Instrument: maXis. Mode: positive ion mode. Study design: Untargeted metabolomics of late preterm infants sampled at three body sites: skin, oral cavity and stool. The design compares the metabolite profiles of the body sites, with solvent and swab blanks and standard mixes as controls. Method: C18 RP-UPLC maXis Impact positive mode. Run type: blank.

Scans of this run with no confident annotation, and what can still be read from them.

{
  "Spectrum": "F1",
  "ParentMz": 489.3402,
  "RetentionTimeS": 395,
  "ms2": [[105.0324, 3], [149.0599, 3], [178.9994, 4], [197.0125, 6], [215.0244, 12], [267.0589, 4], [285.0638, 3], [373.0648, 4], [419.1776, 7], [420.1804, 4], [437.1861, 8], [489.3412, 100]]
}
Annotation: Best ion formula, uncertain: C24H50NaO8+. This ion alone may not settle the call.

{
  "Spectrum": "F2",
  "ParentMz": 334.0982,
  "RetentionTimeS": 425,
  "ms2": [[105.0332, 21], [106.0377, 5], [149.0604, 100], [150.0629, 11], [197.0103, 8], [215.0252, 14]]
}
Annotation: No confident formula. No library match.

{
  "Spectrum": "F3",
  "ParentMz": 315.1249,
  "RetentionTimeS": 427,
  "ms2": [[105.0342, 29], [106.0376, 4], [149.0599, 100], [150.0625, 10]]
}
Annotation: Likely Diethylene glycol dibenzoate, O=C(OCCOCCOC(=O)c1ccccc1)c1ccccc1 or a close isomer (C18H18O5, [M+H]+).
Candidates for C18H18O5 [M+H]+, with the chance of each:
- Diethylene glycol dibenzoate, O=C(OCCOCCOC(=O)c1ccccc1)c1ccccc1 0.45
- other 0.55

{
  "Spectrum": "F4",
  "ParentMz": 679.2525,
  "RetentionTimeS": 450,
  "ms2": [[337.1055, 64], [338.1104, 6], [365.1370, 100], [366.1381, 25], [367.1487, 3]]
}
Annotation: Formula candidates: C40H39O10+ 0.17. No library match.

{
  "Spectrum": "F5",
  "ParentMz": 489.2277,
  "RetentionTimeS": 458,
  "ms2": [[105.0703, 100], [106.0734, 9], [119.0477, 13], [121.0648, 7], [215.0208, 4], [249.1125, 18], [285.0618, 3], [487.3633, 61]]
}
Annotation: Best ion formula, uncertain: C30H33O6+. This ion alone may not settle the call.

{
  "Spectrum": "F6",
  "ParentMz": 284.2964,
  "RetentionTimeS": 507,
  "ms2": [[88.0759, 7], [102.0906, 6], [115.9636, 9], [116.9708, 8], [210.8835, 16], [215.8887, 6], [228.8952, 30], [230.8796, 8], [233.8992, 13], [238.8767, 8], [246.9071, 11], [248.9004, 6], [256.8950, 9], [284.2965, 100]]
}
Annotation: Reads as inorganic or metal-containing ion.

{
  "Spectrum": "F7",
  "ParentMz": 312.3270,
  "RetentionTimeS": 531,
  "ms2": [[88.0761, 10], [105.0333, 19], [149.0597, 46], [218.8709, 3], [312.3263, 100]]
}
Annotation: Composition C20H42NO+; not identified further. This scan alone may not settle the call.

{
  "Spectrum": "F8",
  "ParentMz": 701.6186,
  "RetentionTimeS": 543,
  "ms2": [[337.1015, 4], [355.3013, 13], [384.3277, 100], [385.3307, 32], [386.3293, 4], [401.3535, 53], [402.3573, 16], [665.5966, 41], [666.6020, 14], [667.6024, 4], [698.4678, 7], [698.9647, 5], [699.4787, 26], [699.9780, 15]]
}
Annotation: Mass differences fit 2 H2O to 665.5966. Fragments: 665.5966 C44H77N2O2+, 401.3535 C26H45N2O+, 384.3277 C26H42NO+. Best ion formula, uncertain: C44H81N2O4+. Likely class: Fatty Acyls.
Candidates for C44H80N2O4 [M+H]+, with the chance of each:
- CCCCCCC(O)CCCCCCCCCCC(=O)NCc1cccc(CNC(=O)CCCCCCCCCCC(O)CCCCCC)c1 0.28
- CCCCCCC(O)CCCCCCCCCCC(=O)NCc1ccc(CNC(=O)CCCCCCCCCCC(O)CCCCCC)cc1 0.17
- CCCCCCCC(O)CCCCCCCCCC(=O)NCc1cccc(CNC(=O)CCCCCCCCCC(O)CCCCCCC)c1 0.03
- other 0.52
